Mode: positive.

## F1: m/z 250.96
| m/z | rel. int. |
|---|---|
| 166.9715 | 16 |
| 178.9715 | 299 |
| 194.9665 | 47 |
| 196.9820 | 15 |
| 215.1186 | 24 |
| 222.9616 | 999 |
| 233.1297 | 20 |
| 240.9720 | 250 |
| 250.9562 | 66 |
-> Reads as inorganic or metal-containing ion. Estimated probability 0.80. Elutes at 180 s.

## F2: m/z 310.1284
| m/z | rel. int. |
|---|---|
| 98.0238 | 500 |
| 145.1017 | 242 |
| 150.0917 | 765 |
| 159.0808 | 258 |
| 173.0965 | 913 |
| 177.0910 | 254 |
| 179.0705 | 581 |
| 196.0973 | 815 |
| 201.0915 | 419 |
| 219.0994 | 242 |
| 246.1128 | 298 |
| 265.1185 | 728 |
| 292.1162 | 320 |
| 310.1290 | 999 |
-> Low-mass fragments fit 150.0917 C9H12NO+, 145.1017 C11H13+, 98.0238 C4H4NO2+. Elutes at 180 s.

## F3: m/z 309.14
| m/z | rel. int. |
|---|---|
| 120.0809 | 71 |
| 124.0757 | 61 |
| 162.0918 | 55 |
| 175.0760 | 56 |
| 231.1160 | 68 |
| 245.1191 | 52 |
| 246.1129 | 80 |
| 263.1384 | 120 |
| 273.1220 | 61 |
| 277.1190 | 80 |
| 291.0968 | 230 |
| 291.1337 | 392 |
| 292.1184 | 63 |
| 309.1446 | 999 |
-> Low-mass fragments fit 120.0809 C8H10N+. Often a marker: 120.0809 (phenylalanine immonium); isomers are possible. Elutes at 180 s.

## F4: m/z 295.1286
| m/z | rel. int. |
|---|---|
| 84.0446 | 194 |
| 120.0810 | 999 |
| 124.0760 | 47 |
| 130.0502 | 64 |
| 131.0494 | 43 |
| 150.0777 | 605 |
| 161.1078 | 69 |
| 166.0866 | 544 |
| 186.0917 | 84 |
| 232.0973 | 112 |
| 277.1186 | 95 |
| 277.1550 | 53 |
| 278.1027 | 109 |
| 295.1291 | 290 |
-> Low-mass fragments fit 161.1078 C10H13N2+, 130.0502 C5H8NO3+, 120.0810 C8H10N+, 84.0446 C4H6NO+. Often a marker: 120.0810 (phenylalanine immonium), 84.0446 (glutamate or glutamine fragment); isomers are possible. Elutes at 182 s.

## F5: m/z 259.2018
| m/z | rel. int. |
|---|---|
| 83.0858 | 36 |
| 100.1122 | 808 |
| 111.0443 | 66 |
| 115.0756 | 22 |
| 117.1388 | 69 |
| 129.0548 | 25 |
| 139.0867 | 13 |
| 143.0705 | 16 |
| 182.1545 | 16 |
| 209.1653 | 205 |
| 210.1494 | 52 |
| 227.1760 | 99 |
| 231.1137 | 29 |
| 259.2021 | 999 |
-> Low-mass fragments fit 117.1388 C6H17N2+, 100.1122 C6H14N+. Elutes at 184 s.

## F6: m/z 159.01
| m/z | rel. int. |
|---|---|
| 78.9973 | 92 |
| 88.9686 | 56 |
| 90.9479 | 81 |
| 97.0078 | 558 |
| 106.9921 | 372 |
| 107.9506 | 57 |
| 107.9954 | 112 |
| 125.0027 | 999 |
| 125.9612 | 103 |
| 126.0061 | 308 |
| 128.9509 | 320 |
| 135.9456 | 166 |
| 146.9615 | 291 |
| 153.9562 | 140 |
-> Probably not a sample metabolite as such: calcium adduct ion, CaC6H5N3+. Estimated probability 0.62. Elutes at 184 s.

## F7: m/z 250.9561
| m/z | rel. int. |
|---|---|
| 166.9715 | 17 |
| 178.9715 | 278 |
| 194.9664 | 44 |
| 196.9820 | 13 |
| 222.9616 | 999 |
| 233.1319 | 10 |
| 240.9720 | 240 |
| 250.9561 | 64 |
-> Reads as inorganic or metal-containing ion. Estimated probability 0.80. Elutes at 186 s.

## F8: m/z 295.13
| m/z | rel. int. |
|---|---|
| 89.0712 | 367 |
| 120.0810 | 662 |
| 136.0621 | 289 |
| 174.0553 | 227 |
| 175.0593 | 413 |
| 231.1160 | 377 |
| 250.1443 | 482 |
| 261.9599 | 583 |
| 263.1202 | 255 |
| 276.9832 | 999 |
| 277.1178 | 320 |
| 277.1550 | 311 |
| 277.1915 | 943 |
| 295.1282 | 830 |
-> Low-mass fragments fit 120.0810 C8H10N+, 89.0712 C3H9N2O+. Often a marker: 120.0810 (phenylalanine immonium); isomers are possible. Elutes at 187 s.

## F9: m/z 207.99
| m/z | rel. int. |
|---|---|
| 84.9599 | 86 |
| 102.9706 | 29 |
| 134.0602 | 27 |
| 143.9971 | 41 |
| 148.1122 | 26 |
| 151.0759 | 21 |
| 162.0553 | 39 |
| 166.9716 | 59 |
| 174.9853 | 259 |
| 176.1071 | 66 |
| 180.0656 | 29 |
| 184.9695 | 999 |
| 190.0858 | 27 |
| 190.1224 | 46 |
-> Reads as inorganic or metal-containing ion. Estimated probability 0.80. Elutes at 190 s.

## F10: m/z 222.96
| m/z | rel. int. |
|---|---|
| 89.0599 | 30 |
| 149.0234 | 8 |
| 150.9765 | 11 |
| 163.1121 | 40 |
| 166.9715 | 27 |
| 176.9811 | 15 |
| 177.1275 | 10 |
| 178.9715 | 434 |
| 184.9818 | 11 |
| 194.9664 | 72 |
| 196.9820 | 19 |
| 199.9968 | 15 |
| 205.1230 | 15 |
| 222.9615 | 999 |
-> Reads as inorganic or metal-containing ion. Estimated probability 0.80. Elutes at 191 s.

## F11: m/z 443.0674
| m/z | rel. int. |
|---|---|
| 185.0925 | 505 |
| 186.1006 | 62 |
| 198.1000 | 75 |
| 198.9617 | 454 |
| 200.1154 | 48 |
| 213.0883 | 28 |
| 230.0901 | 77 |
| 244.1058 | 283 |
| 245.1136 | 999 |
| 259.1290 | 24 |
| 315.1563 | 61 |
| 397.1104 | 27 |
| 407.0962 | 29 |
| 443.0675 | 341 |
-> Unknown. Elutes at 191 s.

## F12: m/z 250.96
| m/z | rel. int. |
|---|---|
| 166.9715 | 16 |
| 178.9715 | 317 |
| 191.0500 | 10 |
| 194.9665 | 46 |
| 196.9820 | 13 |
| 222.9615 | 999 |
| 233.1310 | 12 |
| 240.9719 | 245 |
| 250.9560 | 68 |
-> Reads as inorganic or metal-containing ion. Estimated probability 0.80. Elutes at 192 s.

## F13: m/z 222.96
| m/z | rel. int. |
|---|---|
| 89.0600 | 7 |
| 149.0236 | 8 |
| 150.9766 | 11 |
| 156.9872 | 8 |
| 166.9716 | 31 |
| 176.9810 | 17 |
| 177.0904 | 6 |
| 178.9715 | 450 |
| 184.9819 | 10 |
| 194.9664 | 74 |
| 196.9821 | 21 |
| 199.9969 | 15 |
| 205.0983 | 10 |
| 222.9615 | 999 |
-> Reads as inorganic or metal-containing ion. Estimated probability 0.80. Elutes at 197 s.

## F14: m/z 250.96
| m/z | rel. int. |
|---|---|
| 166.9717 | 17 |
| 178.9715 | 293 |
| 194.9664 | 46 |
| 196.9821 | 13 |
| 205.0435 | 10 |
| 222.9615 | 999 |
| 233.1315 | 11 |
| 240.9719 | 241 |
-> Reads as inorganic or metal-containing ion. Estimated probability 0.80. Elutes at 198 s.

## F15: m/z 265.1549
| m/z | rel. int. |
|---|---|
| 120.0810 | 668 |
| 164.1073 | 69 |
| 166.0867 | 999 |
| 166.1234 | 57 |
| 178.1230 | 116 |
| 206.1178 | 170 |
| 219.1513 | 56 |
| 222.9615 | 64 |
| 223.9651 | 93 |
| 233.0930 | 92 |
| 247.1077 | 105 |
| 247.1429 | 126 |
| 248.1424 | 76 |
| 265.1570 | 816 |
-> Low-mass fragments fit 166.1234 C10H16NO+, 164.1073 C10H14NO+, 120.0810 C8H10N+. Often a marker: 120.0810 (phenylalanine immonium); isomers are possible. Elutes at 199 s.

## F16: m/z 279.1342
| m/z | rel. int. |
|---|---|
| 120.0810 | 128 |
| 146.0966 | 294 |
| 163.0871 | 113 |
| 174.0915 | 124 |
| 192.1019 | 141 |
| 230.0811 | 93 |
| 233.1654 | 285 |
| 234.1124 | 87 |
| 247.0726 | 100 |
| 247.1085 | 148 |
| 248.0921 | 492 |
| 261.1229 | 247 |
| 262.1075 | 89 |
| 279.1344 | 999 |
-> Low-mass fragments fit 146.0966 C10H12N+, 120.0810 C8H10N+. Often a marker: 120.0810 (phenylalanine immonium); isomers are possible. Elutes at 200 s.

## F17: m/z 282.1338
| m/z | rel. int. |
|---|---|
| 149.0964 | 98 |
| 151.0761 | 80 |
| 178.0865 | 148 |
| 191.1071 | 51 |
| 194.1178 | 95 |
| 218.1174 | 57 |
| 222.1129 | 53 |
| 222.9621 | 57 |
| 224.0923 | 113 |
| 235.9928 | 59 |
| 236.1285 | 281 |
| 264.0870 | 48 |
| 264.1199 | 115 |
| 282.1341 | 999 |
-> Low-mass fragments fit 151.0761 C9H11O2+, 149.0964 C10H13O+. Elutes at 203 s.

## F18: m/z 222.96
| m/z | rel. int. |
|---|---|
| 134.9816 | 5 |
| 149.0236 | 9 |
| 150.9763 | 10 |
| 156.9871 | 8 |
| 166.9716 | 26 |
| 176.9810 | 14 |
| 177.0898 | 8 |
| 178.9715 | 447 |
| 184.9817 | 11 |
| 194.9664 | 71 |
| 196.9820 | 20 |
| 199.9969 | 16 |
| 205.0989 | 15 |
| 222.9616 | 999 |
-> Reads as inorganic or metal-containing ion. Estimated probability 0.80. Elutes at 203 s.

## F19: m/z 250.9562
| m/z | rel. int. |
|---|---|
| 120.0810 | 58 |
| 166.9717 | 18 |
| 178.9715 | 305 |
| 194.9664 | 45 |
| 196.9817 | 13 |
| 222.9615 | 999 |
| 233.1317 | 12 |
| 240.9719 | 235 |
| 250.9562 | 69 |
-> Reads as inorganic or metal-containing ion. Estimated probability 0.80. Elutes at 204 s.

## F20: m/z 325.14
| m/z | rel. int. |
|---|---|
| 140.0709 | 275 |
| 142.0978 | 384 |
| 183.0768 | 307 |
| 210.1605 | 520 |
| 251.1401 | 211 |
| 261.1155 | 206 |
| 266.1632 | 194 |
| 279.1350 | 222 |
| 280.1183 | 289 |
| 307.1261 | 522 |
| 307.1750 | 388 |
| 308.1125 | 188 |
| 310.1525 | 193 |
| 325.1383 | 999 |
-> Low-mass fragments fit 140.0709 C7H10NO2+. Elutes at 205 s.

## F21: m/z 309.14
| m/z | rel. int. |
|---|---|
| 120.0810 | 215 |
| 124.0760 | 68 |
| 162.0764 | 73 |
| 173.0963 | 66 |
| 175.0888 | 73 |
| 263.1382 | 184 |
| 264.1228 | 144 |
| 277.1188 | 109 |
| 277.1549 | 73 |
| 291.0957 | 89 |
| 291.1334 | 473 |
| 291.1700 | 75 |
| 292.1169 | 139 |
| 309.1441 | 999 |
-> Probably not a sample metabolite as such: calcium adduct ion, CaC10H27N3O3S+. Estimated probability 0.53. Elutes at 206 s.

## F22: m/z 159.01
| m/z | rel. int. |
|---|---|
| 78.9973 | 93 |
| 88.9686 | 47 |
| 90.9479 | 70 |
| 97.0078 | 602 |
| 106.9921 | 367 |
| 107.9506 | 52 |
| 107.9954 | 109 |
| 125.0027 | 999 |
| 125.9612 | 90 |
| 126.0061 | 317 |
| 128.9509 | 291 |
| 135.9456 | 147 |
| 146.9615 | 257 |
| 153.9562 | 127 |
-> Probably not a sample metabolite as such: calcium adduct ion, CaC6H5N3+. Estimated probability 0.62. Elutes at 208 s.

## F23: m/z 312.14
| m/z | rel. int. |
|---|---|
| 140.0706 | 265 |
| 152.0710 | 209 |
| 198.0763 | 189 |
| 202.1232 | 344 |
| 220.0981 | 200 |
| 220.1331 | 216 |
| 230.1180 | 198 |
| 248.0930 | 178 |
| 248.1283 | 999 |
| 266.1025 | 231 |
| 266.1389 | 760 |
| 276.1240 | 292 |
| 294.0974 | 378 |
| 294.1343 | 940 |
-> Low-mass fragments fit 152.0710 C8H10NO2+. Elutes at 209 s.

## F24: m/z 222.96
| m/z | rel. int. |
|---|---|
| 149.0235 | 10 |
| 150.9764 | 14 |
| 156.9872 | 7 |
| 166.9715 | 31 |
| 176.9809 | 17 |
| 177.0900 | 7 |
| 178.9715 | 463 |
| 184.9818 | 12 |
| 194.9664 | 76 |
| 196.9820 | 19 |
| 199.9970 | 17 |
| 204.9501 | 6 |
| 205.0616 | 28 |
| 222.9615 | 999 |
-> Reads as inorganic or metal-containing ion. Estimated probability 0.80. Elutes at 209 s.

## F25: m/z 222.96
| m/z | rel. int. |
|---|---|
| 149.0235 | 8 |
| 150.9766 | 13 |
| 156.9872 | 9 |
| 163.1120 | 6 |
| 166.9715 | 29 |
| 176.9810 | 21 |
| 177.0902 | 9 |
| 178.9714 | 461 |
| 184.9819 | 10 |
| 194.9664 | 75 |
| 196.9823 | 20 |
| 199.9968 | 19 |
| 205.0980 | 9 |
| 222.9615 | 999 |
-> Reads as inorganic or metal-containing ion. Estimated probability 0.80. Elutes at 216 s.

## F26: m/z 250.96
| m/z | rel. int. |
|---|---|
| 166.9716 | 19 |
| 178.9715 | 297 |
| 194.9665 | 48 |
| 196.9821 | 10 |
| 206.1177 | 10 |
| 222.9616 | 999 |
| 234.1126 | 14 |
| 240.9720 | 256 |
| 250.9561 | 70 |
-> Reads as inorganic or metal-containing ion. Estimated probability 0.80. Elutes at 217 s.

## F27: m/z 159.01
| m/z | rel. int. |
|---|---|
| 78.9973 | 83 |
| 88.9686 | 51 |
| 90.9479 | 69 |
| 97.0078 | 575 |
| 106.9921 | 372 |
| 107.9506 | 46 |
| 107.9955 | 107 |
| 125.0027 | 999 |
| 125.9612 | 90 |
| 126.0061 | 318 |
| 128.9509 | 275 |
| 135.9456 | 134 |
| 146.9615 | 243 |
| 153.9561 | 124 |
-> Probably not a sample metabolite as such: calcium adduct ion, CaC6H5N3+. Estimated probability 0.62. Elutes at 218 s.

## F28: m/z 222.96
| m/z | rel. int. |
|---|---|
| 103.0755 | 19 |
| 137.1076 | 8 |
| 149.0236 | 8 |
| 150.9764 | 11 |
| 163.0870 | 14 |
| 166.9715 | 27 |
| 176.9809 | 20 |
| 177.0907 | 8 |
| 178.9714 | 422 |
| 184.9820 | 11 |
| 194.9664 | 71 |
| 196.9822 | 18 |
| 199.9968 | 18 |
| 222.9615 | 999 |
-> Reads as inorganic or metal-containing ion. Estimated probability 0.80. Elutes at 222 s.

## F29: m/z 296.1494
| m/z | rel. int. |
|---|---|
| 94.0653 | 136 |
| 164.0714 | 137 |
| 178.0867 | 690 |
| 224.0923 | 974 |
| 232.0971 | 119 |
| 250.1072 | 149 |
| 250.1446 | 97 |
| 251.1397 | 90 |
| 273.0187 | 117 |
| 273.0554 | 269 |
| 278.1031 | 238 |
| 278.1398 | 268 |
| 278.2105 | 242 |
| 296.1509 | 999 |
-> Low-mass fragments fit 94.0653 C6H8N+. Elutes at 223 s.

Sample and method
Species named by the depositors: Pseudonitzschia
Instrument: Q-Exactive
Material: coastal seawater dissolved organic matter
Extract: unfiltered
Setting: coastal seawater site
Data set: Pseudonitzschia Metabolomes
